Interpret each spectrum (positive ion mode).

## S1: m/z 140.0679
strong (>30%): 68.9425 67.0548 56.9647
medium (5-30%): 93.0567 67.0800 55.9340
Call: Best ion formula, uncertain: C5H11NNaO2+. This scan alone may not settle the call. Much of the strong signal is not assigned to this ion. RT = 5.8 min

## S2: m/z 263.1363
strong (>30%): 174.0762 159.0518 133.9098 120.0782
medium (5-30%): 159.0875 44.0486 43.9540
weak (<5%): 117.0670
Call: Best ion formula, uncertain: C12H20N2NaO3+. (p = 0.74). RT = 5.9 min.
Annotated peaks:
  44.0486 = C2H6N+
  120.0782 = C6H11NNa+
  159.0518 = C7H8N2NaO+
  174.0762 = C8H11N2NaO+•

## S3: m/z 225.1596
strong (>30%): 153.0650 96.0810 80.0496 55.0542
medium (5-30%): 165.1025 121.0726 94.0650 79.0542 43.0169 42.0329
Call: Ion C12H21N2O2+, likely [M+H]+ of C12H20N2O2; structure open. (p = 0.73). RT = 6.0 min.
Chance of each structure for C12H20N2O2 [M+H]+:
  Aspergillic acid, CCC(C)c1cnc(CC(C)C)c(=O)n1O: 0.47
  COCc1cc(CC2CC(N)C2(C)C)no1: 0.07
  Ochramide A, CC(C)Cc1cnc(C(O)C(C)C)c(=O)[nH]1: 0.06
  not listed: 0.40
Annotated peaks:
  42.0329 = C2H4N+
  43.0169 = C2H3O+
  55.0542 = C4H7+
  79.0542 = C6H7+
  80.0496 = C5H6N+
  94.0650 = C6H8N+
  96.0810 = C6H10N+
  153.0650 = C7H9N2O2+ (C5H12 lost)
  165.1025 = C9H13N2O+ (C3H8O lost)

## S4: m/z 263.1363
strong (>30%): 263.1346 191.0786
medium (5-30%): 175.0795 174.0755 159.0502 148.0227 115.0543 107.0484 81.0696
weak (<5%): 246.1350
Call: Best ion formula, uncertain: C12H20N2NaO3+. (p = 0.59). RT = 6.0 min.
Chance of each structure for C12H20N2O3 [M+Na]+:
  CCC(C)(O)c1cnc(CC(C)C)c(=O)n1O: 0.10
  not listed: 0.90
Annotated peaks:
  81.0696 = C6H9+
  107.0484 = C7H7O+
  115.0543 = C9H7+
  191.0786 = C8H12N2NaO2+ (C4H8O lost)
  263.1346 = precursor

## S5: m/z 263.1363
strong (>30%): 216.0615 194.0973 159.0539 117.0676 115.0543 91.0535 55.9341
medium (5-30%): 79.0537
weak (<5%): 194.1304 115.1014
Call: Ion C12H20N2NaO3+, likely [M+Na]+ of C12H20N2O3; structure open. (p = 0.74). RT = 6.0 min.
Annotated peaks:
  79.0537 = C6H7+
  91.0535 = C7H7+
  115.0543 = C9H7+

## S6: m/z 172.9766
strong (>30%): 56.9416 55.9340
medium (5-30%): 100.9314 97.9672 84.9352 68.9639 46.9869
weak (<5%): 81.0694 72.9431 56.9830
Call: Likely inorganic or metal-containing ion. (p = 0.80). RT = 6.0 min

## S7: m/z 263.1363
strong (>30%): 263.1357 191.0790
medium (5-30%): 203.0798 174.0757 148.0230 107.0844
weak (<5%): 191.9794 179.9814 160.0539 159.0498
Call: Best ion formula, uncertain: C12H20N2NaO3+. (p = 0.59). RT = 6.0 min.
Chance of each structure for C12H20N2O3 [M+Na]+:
  CCC(C)(O)c1cnc(CC(C)C)c(=O)n1O: 0.10
  not listed: 0.90
Annotated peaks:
  107.0844 = C8H11+
  174.0757 = C8H11N2NaO+•
  191.0790 = C8H12N2NaO2+ (C4H8O lost)
  203.0798 = C9H12N2NaO2+ (C3H8O lost)
  263.1357 = precursor

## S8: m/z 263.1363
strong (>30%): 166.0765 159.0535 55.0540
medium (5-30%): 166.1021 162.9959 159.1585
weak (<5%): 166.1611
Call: Best ion formula, uncertain: C12H20N2NaO3+. This scan alone may not settle the call. (p = 0.73). RT = 6.0 min.
Annotated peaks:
  55.0540 = C4H7+
  159.0535 = C7H8N2NaO+

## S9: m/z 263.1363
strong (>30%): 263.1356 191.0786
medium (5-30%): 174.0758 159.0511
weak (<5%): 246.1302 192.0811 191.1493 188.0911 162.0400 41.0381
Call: Best ion formula, uncertain: C12H20N2NaO3+. (p = 0.59). RT = 6.0 min.
Chance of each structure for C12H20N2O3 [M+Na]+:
  CCC(C)(O)c1cnc(CC(C)C)c(=O)n1O: 0.10
  not listed: 0.90
Annotated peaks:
  174.0758 = C8H11N2NaO+•
  191.0786 = C8H12N2NaO2+ (C4H8O lost)
  263.1356 = precursor

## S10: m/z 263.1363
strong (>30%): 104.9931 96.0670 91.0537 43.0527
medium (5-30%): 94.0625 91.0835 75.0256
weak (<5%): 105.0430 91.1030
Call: Best ion formula, uncertain: C12H20N2NaO3+. This scan alone may not settle the call. Much of the strong signal is not assigned to this ion. RT = 6.0 min

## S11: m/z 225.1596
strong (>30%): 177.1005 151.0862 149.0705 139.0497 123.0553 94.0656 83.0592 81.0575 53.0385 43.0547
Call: Ion C12H21N2O2+, likely [M+H]+ of C12H20N2O2; structure open. Class: Diazines. This scan alone may not settle the call. (p = 0.86). RT = 6.0 min.
Chance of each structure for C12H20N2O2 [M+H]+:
  6-(2-hydroxybutan-2-yl)-3-(2-methylpropyl)-1H-pyrazin-2-one, CCC(C)(O)c1cnc(CC(C)C)c(=O)[nH]1: 0.31
  Aspergillic acid, CCC(C)c1cnc(CC(C)C)c(=O)n1O: 0.08
  Ochramide A, CC(C)Cc1cnc(C(O)C(C)C)c(=O)[nH]1: 0.03
  not listed: 0.58
Annotated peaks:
  43.0547 = C3H7+
  53.0385 = C4H5+
  83.0592 = C4H7N2+
  94.0656 = C6H8N+
  123.0553 = C6H7N2O+
  139.0497 = C6H7N2O2+ (C6H14 lost)
  151.0862 = C8H11N2O+ (C4H10O lost)

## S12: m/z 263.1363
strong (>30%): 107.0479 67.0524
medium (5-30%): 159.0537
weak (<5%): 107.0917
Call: Best ion formula, uncertain: C12H20N2NaO3+. Another ion of the same compound would help confirm this. (p = 0.87). RT = 6.1 min.
Annotated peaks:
  107.0479 = C7H7O+

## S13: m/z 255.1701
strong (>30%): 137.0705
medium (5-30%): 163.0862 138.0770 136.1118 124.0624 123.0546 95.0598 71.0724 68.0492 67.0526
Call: Low-mass fragments fit 136.1118 C9H14N+, 95.0598 C5H7N2+, 68.0492 C4H6N+. Formula candidates: C13H23N2O3+ 0.41. RT = 6.1 min

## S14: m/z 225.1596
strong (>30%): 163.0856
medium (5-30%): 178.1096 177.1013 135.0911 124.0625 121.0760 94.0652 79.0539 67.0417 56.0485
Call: Ion C12H21N2O2+, likely [M+H]+ of C12H20N2O2; structure open. This scan alone may not settle the call. (p = 0.76). RT = 6.1 min.
Annotated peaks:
  56.0485 = C3H6N+
  79.0539 = C6H7+
  94.0652 = C6H8N+
  121.0760 = C7H9N2+
  124.0625 = C6H8N2O+•
  135.0911 = C8H11N2+ (C4H10O2 lost)
  163.0856 = C9H11N2O+ (C3H10O lost)
  177.1013 = C10H13N2O+ (C2H8O lost)
  178.1096 = C10H14N2O+•

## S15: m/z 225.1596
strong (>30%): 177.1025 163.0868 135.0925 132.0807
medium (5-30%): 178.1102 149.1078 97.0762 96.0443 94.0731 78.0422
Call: Best ion formula, uncertain: C12H21N2O2+. (p = 0.66). RT = 6.2 min.
Annotated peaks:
  96.0443 = C5H6NO+
  97.0762 = C5H9N2+
  132.0807 = C9H10N+ (C3H11NO2 lost)
  149.1078 = C9H13N2+ (C3H8O2 lost)
  163.0868 = C9H11N2O+ (C3H10O lost)
  177.1025 = C10H13N2O+ (C2H8O lost)
  178.1102 = C10H14N2O+•

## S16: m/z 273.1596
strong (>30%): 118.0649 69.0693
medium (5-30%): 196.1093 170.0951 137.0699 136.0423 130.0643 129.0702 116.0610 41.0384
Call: Ion C16H21N2O2+, likely [M+H]+ of C16H20N2O2; structure open. Class: Indoles and derivatives. This scan alone may not settle the call. (p = 0.91). RT = 6.2 min.
Chance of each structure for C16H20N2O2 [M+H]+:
  CC(C)=CCc1cccc2[nH]cc(CC(N)C(=O)O)c12: 0.18
  R-n-dmat, C=CC(C)(C)n1cc(CC(N)C(=O)O)c2ccccc21: 0.11
  2-amino-3-[1-(3-methylbut-2-enyl)indol-3-yl]propanoic acid, CC(C)=CCn1cc(CC(N)C(=O)O)c2ccccc21: 0.04
  7-(3-methylbut-2-enyl)-tryptophan, CC(C)=CCc1cccc2c(CC(N)C(=O)O)c[nH]c12: 0.03
  CC(C)=CCc1ccc2c(CC(N)C(=O)O)c[nH]c2c1: 0.03
  not listed: 0.61
Annotated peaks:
  41.0384 = C3H5+
  69.0693 = C5H9+
  116.0610 = C9H8+•
  118.0649 = C8H8N+
  129.0702 = C10H9+
  130.0643 = C9H8N+
  137.0699 = C7H9N2O+
  170.0951 = C12H12N+

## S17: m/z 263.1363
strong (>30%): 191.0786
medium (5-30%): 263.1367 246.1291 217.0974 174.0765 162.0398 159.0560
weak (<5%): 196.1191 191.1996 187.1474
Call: Best ion formula, uncertain: C12H20N2NaO3+. (p = 0.59). RT = 6.2 min.
Chance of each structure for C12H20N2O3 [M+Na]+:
  CCC(C)(O)c1cnc(CC(C)C)c(=O)n1O: 0.10
  not listed: 0.90
Annotated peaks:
  162.0398 = C6H7N2NaO2+•
  174.0765 = C8H11N2NaO+•
  191.0786 = C8H12N2NaO2+ (C4H8O lost)
  263.1367 = precursor

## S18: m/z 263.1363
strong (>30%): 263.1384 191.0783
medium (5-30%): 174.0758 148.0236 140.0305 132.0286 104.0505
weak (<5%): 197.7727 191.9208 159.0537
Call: Best ion formula, uncertain: C12H20N2NaO3+. (p = 0.59). RT = 6.2 min.
Chance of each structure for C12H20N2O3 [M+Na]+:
  CCC(C)(O)c1cnc(CC(C)C)c(=O)n1O: 0.10
  not listed: 0.90
Annotated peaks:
  132.0286 = C5H5N2NaO+•
  140.0305 = C4H7NNaO3+
  174.0758 = C8H11N2NaO+•
  191.0783 = C8H12N2NaO2+ (C4H8O lost)
  263.1384 = precursor

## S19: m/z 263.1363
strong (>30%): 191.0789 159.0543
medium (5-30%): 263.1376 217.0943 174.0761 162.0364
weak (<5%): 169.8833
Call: Best ion formula, uncertain: C12H20N2NaO3+. (p = 0.59). RT = 6.3 min.
Chance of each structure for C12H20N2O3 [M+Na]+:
  CCC(C)(O)c1cnc(CC(C)C)c(=O)n1O: 0.10
  not listed: 0.90
Annotated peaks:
  174.0761 = C8H11N2NaO+•
  191.0789 = C8H12N2NaO2+ (C4H8O lost)
  217.0943 = C10H14N2NaO2+ (C2H6O lost)
  263.1376 = precursor

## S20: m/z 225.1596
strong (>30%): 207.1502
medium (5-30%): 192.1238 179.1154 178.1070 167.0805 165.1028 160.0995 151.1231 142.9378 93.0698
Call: The ion is C12H21N2O2+. This scan alone may not settle the call. RT = 6.3 min

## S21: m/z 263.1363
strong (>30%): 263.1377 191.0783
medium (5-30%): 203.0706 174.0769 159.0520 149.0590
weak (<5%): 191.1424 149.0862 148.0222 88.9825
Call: Best ion formula, uncertain: C12H20N2NaO3+. (p = 0.59). RT = 6.3 min.
Chance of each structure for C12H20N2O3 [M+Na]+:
  CCC(C)(O)c1cnc(CC(C)C)c(=O)n1O: 0.10
  not listed: 0.90
Annotated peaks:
  149.0590 = C9H9O2+
  159.0520 = C7H8N2NaO+
  174.0769 = C8H11N2NaO+•
  191.0783 = C8H12N2NaO2+ (C4H8O lost)
  263.1377 = precursor

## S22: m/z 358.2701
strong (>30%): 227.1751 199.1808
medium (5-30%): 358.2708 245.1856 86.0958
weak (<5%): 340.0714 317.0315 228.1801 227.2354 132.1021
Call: Ion C18H36N3O4+, likely [M+H]+ of C18H35N3O4; structure open. (p = 0.96). RT = 6.3 min.
Chance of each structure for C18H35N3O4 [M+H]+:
  Leu-leu-leu, CC(C)CC(N)C(=O)NC(CC(C)C)C(=O)NC(CC(C)C)C(=O)O: 0.17
  Ile-Ile-Ile, CCC(C)C(N)C(=O)NC(C(=O)NC(C(=O)O)C(C)CC)C(C)CC: 0.03
  not listed: 0.80
Annotated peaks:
  86.0958 = C5H12N+
  199.1808 = C11H23N2O+
  227.1751 = C12H23N2O2+
  245.1856 = C12H25N2O3+
  358.2708 = precursor

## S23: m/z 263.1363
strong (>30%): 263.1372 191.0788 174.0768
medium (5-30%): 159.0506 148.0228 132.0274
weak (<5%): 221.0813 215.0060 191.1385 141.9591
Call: Best ion formula, uncertain: C12H20N2NaO3+. (p = 0.59). RT = 6.3 min.
Chance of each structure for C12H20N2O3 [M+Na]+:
  CCC(C)(O)c1cnc(CC(C)C)c(=O)n1O: 0.10
  not listed: 0.90
Annotated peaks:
  174.0768 = C8H11N2NaO+•
  191.0788 = C8H12N2NaO2+ (C4H8O lost)
  263.1372 = precursor

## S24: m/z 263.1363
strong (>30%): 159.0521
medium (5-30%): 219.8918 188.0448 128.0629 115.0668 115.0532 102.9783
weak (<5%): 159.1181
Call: Ion C12H20N2NaO3+, likely [M+Na]+ of C12H20N2O3; structure open. (p = 0.74). RT = 6.4 min.
Annotated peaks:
  102.9783 = C4NaO2+
  115.0532 = C9H7+
  159.0521 = C7H8N2NaO+

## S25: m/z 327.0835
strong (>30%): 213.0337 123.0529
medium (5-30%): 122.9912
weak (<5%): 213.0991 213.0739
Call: The ion is C16H16NaO6+. Another ion of the same compound would help confirm this. Much of the strong signal is not assigned to this ion. RT = 6.4 min

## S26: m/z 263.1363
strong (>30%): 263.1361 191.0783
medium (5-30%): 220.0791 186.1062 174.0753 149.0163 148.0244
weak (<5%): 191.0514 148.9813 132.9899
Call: Best ion formula, uncertain: C12H20N2NaO3+. (p = 0.59). RT = 6.4 min.
Chance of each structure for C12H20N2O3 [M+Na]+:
  CCC(C)(O)c1cnc(CC(C)C)c(=O)n1O: 0.10
  not listed: 0.90
Annotated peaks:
  174.0753 = C8H11N2NaO+•
  191.0783 = C8H12N2NaO2+ (C4H8O lost)
  263.1361 = precursor

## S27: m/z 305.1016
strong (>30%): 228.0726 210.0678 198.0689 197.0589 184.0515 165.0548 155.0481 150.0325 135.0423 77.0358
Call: The ion is C16H17O6+. This scan alone may not settle the call. (p = 0.97). RT = 6.4 min.
Annotated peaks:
  155.0481 = C11H7O+
  165.0548 = C9H9O3+
  184.0515 = C12H8O2+•
  197.0589 = C13H9O2+
  210.0678 = C14H10O2+•

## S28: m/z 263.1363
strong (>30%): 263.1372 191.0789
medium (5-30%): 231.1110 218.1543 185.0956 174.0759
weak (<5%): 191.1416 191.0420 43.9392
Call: Best ion formula, uncertain: C12H20N2NaO3+. (p = 0.59). RT = 6.5 min.
Chance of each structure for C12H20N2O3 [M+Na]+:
  CCC(C)(O)c1cnc(CC(C)C)c(=O)n1O: 0.10
  not listed: 0.90
Annotated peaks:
  174.0759 = C8H11N2NaO+•
  191.0789 = C8H12N2NaO2+ (C4H8O lost)
  231.1110 = C11H16N2NaO2+ (CH4O lost)
  263.1372 = precursor

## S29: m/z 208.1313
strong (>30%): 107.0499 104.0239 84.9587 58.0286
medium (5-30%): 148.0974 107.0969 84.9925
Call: Low-mass fragments fit 148.0974 C6H14NO3+, 58.0286 C2H4NO+. RT = 6.5 min

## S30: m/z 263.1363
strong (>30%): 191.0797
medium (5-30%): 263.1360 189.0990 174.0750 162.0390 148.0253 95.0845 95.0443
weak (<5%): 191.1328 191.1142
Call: Best ion formula, uncertain: C12H20N2NaO3+. (p = 0.59). RT = 6.6 min.
Chance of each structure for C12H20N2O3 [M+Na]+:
  CCC(C)(O)c1cnc(CC(C)C)c(=O)n1O: 0.10
  not listed: 0.90
Annotated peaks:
  95.0845 = C7H11+
  189.0990 = C9H14N2NaO+ (C3H6O2 lost)
  263.1360 = precursor

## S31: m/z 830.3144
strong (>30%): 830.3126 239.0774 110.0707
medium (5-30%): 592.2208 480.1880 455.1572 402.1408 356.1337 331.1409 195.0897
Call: Low-mass fragments fit 110.0707 C5H8N3+. Often a marker: 110.0707 (histidine immonium); isomers are possible. RT = 6.6 min

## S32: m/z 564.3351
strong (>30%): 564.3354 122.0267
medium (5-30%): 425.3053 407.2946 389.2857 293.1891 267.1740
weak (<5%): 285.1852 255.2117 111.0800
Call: Formula candidates: C31H50NO6S+ 0.22. RT = 6.7 min

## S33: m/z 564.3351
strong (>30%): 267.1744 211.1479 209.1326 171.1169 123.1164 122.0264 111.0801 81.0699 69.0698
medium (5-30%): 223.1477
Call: Low-mass fragments fit 171.1169 C13H15+, 123.1164 C9H15+, 81.0699 C6H9+, 69.0698 C5H9+. Formula candidates: C31H50NO6S+ 0.45. RT = 6.7 min

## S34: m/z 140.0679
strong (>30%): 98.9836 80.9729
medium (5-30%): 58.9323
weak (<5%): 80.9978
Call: Best ion formula, uncertain: C5H11NNaO2+. This scan alone may not settle the call. Much of the strong signal is not assigned to this ion. RT = 6.7 min

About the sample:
Sample origin: Aspergillus section Flavi
Acquired on: Agilent Quadrupole Time-of-Flight LC/MS
Extract: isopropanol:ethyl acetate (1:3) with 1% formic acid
Medium: Czapek yeast agar (CYA)
Time: 7 days
Material: agar culture plugs
Title: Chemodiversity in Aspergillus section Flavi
